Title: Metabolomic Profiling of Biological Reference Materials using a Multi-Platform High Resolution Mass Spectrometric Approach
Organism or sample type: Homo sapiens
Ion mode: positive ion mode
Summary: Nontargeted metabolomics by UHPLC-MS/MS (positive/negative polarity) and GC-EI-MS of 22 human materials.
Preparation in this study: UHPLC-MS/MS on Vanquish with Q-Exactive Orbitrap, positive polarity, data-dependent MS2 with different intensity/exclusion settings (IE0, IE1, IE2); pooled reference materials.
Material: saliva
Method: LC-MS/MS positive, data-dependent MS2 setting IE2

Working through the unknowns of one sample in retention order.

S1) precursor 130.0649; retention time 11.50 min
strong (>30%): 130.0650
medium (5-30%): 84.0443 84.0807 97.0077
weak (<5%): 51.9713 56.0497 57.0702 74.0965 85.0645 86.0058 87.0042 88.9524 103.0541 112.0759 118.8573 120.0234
Precursor loses HCN to 103.0541. Best ion formula, uncertain: C9H8N+.

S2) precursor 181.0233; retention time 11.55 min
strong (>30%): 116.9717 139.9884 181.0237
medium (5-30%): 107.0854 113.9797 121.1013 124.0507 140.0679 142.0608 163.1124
Unassigned.

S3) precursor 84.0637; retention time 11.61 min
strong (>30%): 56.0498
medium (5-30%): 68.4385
Likely formula C4H6N2 ([M+H]+, ion C4H7N2+). What was isolated is the M+1 isotope of that ion.
